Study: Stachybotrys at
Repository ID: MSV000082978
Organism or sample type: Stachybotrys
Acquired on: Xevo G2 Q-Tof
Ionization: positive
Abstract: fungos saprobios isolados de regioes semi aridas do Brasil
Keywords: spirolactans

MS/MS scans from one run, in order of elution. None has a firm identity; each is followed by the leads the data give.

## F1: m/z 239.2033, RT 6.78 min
55.054 266 C4H7+
69.070 835 C5H9+
69.932 83
71.086 83 C5H11+
73.064 145 C4H9O+
79.054 85 C6H7+
81.070 337 C6H9+
83.084 169
93.071 123
97.992 88
99.081 150 C6H11O+
101.950 85
107.085 164 C8H11+
109.063 330
111.080 150 C7H11O+
111.116 505 C8H15+
117.070 85 C9H9+
119.059 83
123.116 102 C9H15+
135.118 102 C10H15+
137.092 145
142.970 88
149.130 173
150.981 93
151.108 138
152.999 93
154.030 104
163.147 178 C12H19+
164.940 85
165.124 187
197.130 121
203.144 88
203.181 169
221.190 999 C15H25O+
222.187 140
239.200 145 C15H27O2+ (precursor)
C15H27O2+; most likely C15H26O2 as [M+H]+. No structure assigned.

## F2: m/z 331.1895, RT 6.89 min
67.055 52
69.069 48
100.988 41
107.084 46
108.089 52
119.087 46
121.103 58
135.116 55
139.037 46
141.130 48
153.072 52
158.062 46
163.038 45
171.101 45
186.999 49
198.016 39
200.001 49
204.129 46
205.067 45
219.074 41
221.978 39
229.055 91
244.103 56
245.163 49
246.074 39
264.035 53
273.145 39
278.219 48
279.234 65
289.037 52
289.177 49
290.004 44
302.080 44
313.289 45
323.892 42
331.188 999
Tentative composition C18H28NaO4+. A better scan would help confirm this.

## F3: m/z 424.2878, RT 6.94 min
214.086 999 C13H12NO2+
215.090 140
406.273 63 C27H36NO2+
424.283 742 C27H38NO3+ (precursor)
C27H38NO3+; most likely C27H37NO3 as [M+H]+. No structure assigned.

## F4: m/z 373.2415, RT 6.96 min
81.068 214
95.085 126 C7H11+
105.072 103
107.085 78 C8H11+
109.102 122
119.084 114 C9H11+
121.103 70
123.043 64 C7H7O2+
133.102 77 C10H13+
135.044 252 C8H7O2+
145.100 107 C11H13+
151.038 176 C8H7O3+
161.059 91 C10H9O2+
163.039 648 C9H7O3+
165.053 137
171.114 66
175.075 80 C11H11O2+
177.055 123 C10H9O3+
179.033 225 C9H7O4+
179.054 82
191.071 68 C11H11O3+
201.090 65 C13H13O2+
203.070 132 C12H11O3+
205.065 86 C15H9O+
217.086 241 C13H13O3+
219.095 96
229.085 69 C14H13O3+
230.089 87
283.132 80
339.195 188 C22H27O3+
353.211 999
354.214 201
355.226 427 C23H31O3+
356.266 67
357.204 103 C22H29O4+
371.222 191
C23H33O4+; most likely C23H32O4 as [M+H]+. No structure assigned.
Candidates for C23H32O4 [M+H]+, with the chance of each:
- CC(C)=CCCC(C)=CCCC(C)=CCc1c(O)cc(CO)c(C=O)c1O (0.07)
- CC(C)=CCCC(C)=CCCC(C)=CCc1c(O)cc(C)c(C(=O)O)c1O (0.04)
- other (0.89)

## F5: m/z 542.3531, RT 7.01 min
81.069 11 C6H9+
151.037 16
152.041 14
163.039 16 C9H7O3+
288.159 59 C17H22NO3+
298.145 14
304.154 15 C17H22NO4+
316.154 162 C18H22NO4+
317.157 30
322.163 39 C17H24NO5+
323.164 12 C21H23O3+
330.166 11
334.165 116 C18H24NO5+
335.168 24
346.165 13 C19H24NO5+
348.182 17 C19H26NO5+
370.201 36 C22H28NO4+
372.181 14 C21H26NO5+
373.186 24 C21H27NO5+•
373.233 10
374.193 18 C21H28NO5+
382.200 16 C23H28NO4+
388.212 111 C22H30NO5+
389.219 15
390.225 15 C22H32NO5+
400.209 39 C23H30NO5+
401.216 13
414.231 13
444.284 13
489.224 11
506.320 10
507.325 12
524.335 224 C32H46NO5+
525.340 74
526.341 22
542.347 999 C32H48NO6+ (precursor)
Tentative composition C32H48NO6+.

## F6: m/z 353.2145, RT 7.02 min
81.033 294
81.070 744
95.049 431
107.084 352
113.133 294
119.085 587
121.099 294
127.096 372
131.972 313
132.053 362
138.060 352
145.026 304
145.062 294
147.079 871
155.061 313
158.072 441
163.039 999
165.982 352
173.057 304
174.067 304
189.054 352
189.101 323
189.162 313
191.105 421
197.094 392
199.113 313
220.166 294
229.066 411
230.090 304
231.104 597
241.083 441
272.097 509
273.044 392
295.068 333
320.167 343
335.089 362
Tentative composition C23H29O3+.

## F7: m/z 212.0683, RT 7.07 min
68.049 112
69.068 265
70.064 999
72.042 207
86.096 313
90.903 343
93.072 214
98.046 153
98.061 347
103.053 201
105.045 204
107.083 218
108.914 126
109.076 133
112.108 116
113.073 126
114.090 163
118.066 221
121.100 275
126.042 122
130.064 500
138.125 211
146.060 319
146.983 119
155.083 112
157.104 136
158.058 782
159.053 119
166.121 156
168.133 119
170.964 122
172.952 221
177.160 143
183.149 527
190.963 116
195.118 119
Losses from the precursor: H3PO4 to 114.090. Low-mass fragments fit 130.064 C9H8N+, 109.076 C6H9N2+, 98.061 C5H8NO+, 86.096 C5H12N+, 70.064 C4H8N+, 68.049 C4H6N+.

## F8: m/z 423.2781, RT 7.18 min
79.053 61
81.069 56
97.064 170 C6H9O+
105.070 79 C8H9+
107.084 189 C8H11+
109.065 186 C7H9O+
109.102 156
119.085 79 C9H11+
121.099 100
123.079 81 C8H11O+
125.058 201
125.096 138 C8H13O+
127.076 74
131.083 65
137.132 61 C10H17+
143.069 999 C7H11O3+
145.102 76 C11H13+
157.103 84
173.115 82
189.128 58 C13H17O+
202.082 84
214.086 533
215.090 121
215.141 129 C15H19O+
216.100 131
223.056 58
234.157 74
251.177 77
291.044 59
308.137 99
310.139 72
358.007 66
366.668 60
387.154 56
407.225 69
423.272 111 C24H39O6+ (precursor)
Tentative composition C24H39O6+.

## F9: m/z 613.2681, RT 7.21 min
81.071 46
95.091 61
107.084 32
113.074 36
131.083 48
137.130 72
195.114 33
201.015 121 C9H6NaO4+
213.090 33 C14H13O2+
239.034 34
245.063 115
246.066 88
305.060 36
325.108 39
340.149 38
353.211 162 C23H29O3+
354.214 67
355.223 47 C21H32NaO3+
362.228 36
371.221 42
372.216 39
381.966 37
387.137 51
390.155 42
391.185 48 C23H28NaO4+
393.121 36
411.242 38
427.067 36
448.785 35
577.196 37
594.163 46
594.311 55
596.306 55
597.380 77
611.279 34
613.261 999 C31H42NaO11+ (precursor)
Tentative composition C31H42NaO11+.

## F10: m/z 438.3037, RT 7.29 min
178.047 41
228.101 999 C14H14NO2+
229.106 186
420.291 87 C28H38NO2+
438.299 747 C28H40NO3+ (precursor)
Tentative composition C28H40NO3+.
Candidates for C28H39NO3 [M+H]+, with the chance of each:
- Sambutoxin A, CCC(C)CC(C)C=C(C)C1OC(c2c(O)c(-c3ccccc3)cn(C)c2=O)CCC1C (0.19)
- other (0.81)

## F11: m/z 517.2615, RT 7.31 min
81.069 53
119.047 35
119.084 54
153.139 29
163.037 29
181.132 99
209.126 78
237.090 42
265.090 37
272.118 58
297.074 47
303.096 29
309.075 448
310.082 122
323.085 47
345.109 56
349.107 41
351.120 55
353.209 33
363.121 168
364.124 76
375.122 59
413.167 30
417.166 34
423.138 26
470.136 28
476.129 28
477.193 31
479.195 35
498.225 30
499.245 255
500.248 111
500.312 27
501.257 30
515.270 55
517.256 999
Losses from the precursor: H2O to 499.245. Low-mass fragments fit 153.139 C9H17N2+, 81.069 C6H9+.

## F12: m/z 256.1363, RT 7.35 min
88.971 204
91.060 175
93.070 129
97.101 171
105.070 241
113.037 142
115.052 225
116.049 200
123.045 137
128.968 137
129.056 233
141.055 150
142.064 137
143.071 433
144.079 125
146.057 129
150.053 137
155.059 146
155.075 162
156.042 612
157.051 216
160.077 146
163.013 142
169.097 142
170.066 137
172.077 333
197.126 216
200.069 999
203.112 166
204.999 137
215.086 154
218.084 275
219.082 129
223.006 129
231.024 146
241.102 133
Low-mass fragments fit 105.070 C8H9+, 97.101 C7H13+, 93.070 C7H9+.

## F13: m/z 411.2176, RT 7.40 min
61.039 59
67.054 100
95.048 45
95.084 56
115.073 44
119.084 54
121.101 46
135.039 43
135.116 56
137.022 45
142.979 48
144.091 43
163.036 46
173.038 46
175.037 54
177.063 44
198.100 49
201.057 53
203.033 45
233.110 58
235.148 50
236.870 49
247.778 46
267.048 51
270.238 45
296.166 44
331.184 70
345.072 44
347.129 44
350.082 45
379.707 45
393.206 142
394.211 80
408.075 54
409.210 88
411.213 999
Tentative composition C23H32NaO5+.

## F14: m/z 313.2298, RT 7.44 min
135.117 27 C10H15+
142.076 20
145.077 20 C9H9N2+
155.085 18 C12H11+
167.084 19 C13H11+
173.070 58 C10H9N2O+
184.107 21
185.072 24
187.086 73 C11H11N2O+
196.075 42
197.081 16
198.084 20
199.088 39
200.093 111 C12H12N2O+•
201.100 59
210.092 115
213.102 38 C13H13N2O+
214.107 25
223.064 15
224.099 15
225.101 19
227.116 68 C14H15N2O+
229.131 95 C14H17N2O+
239.118 23
242.144 17
243.148 36 C15H19N2O+
244.151 18
252.137 17
253.132 33
254.139 20
255.149 32 C16H19N2O+
269.166 70 C17H21N2O+
273.143 16
283.178 25
284.189 55 C18H24N2O+•
313.227 999 C20H29N2O+ (precursor)
Tentative composition C20H29N2O+.

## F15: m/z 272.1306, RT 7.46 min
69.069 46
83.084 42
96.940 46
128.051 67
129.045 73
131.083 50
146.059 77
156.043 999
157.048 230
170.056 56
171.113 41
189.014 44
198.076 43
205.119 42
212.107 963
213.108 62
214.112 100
Tentative formulas, best first: C16H18NO3+ 0.81. If right, neutral C16H17NO3, [M+H]+. Assuming C16H18NO3+: peaks explained: 212.107 C14H14NO+, 156.043 C10H6NO+, 146.059 C9H8NO+, 69.069 C5H9+. Losses from the precursor: C2H4O2 to 212.107.

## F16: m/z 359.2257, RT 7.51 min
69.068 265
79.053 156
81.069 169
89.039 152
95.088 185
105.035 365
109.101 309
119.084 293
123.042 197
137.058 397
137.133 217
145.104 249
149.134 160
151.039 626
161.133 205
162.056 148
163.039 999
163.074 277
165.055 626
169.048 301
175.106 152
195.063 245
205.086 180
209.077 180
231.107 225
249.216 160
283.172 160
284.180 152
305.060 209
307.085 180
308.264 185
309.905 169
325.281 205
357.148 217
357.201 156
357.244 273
Tentative formulas, best first: C17H36NaO4S+ 0.08. Low-mass fragments fit 161.133 C12H17+, 137.133 C10H17+, 109.101 C8H13+, 89.039 C7H5+, 81.069 C6H9+.
